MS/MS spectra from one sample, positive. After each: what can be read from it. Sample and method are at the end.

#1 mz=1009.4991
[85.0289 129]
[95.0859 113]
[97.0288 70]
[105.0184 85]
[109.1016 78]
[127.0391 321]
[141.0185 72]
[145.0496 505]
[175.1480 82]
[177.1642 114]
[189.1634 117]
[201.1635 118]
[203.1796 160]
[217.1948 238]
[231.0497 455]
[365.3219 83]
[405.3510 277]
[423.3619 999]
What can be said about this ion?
Ion formula probably C51H77O20+. Another ion of the same compound would help confirm this. tR 7.4 min.
Peaks:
85.0289: C4H5O2+
95.0859: C7H11+
97.0288: C5H5O2+
105.0184: C3H5O4+
109.1016: C8H13+
127.0391: C6H7O3+
141.0185: C6H5O4+
145.0496: C6H9O4+
175.1480: C13H19+
177.1642: C13H21+
189.1634: C14H21+
201.1635: C15H21+
203.1796: C15H23+
217.1948: C16H25+
231.0497: C9H11O7+
365.3219: C27H41+
405.3510: C30H45+
423.3619: C30H47O+

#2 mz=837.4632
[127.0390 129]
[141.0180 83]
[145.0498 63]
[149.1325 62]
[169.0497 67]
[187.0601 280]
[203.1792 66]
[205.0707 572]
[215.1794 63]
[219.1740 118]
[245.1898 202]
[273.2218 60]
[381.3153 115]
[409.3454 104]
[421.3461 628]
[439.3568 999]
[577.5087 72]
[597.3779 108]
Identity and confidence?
Likely formula C44H68O15 ([M+H]+, ion C44H69O15+). tR 7.4 min.
Peaks:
127.0390: C6H7O3+
141.0180: C6H5O4+
145.0498: C6H9O4+
169.0497: C8H9O4+
187.0601: C8H11O5+
203.1792: C15H23+
205.0707: C8H13O6+
215.1794: C16H23+
219.1740: C15H23O+
245.1898: C17H25O+
273.2218: C19H29O+
381.3153: C27H41O+
409.3454: C29H45O+
421.3461: C30H45O+
439.3568: C30H47O2+
597.3779: C36H53O7+

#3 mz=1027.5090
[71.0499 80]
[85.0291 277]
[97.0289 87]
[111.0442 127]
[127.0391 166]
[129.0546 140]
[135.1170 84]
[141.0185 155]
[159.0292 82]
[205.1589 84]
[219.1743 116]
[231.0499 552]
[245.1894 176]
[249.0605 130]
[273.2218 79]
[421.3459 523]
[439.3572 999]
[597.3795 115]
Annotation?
Likely formula C51H78O21 ([M+H]+, ion C51H79O21+). tR 7.3 min.
Peaks:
71.0499: C4H7O+
85.0291: C4H5O2+
97.0289: C5H5O2+
111.0442: C6H7O2+
127.0391: C6H7O3+
129.0546: C6H9O3+
135.1170: C10H15+
141.0185: C6H5O4+
159.0292: C6H7O5+
205.1589: C14H21O+
219.1743: C15H23O+
231.0499: C9H11O7+
245.1894: C17H25O+
249.0605: C9H13O8+
273.2218: C19H29O+
421.3459: C30H45O+
439.3572: C30H47O2+
597.3795: C36H53O7+

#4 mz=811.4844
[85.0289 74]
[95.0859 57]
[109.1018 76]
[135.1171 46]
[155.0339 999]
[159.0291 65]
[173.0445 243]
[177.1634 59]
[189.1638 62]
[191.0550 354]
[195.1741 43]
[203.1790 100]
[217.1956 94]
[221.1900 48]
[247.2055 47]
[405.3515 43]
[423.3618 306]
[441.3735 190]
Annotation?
Likely formula C43H70O14 ([M+H]+, ion C43H71O14+). tR 7.5 min.
Peaks:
85.0289: C4H5O2+
95.0859: C7H11+
109.1018: C8H13+
135.1171: C10H15+
155.0339: C7H7O4+
159.0291: C6H7O5+
173.0445: C7H9O5+
177.1634: C13H21+
189.1638: C14H21+
191.0550: C7H11O6+
195.1741: C13H23O+
203.1790: C15H23+
217.1956: C16H25+
221.1900: C15H25O+
247.2055: C17H27O+
405.3515: C30H45+
423.3618: C30H47O+
441.3735: C30H49O2+
Possible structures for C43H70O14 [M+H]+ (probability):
COC(=O)C1OC(OC2CCC3(C)C(CCC4(C)C3CC=C3C5CC(C)(C)CC(O)C5(C)CCC34C)C2(C)CO)C(OC2OC(CO)C(O)C(O)C2O)C(O)C1O (0.14)
not listed (0.86)

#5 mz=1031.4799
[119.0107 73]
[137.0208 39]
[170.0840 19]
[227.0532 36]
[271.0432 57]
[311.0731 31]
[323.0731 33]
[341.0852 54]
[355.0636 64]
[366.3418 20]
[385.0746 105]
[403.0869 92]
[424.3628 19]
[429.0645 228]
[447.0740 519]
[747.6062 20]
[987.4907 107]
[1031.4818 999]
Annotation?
Ion formula probably C51H76NaO20+. Another ion of the same compound would help confirm this. tR 7.3 min.
Peaks:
119.0107: C5H4NaO2+
137.0208: C5H6NaO3+
227.0532: C8H12NaO6+
271.0432: C9H12NaO8+
311.0731: C12H16NaO8+
323.0731: C13H16NaO8+
341.0852: C13H18NaO9+
355.0636: C13H16NaO10+
385.0746: C14H18NaO11+
429.0645: C15H18NaO13+
447.0740: C15H20NaO14+
987.4907: C50H76NaO18+ loss of CO2
1031.4818: precursor

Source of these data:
Species: Galega officinalis
Acquired on: Orbitrap Fusion
Study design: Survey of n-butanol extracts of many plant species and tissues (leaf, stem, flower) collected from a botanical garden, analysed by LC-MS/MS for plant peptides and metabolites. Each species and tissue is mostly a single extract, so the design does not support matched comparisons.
Setting: botanical garden, adult live plants
Study: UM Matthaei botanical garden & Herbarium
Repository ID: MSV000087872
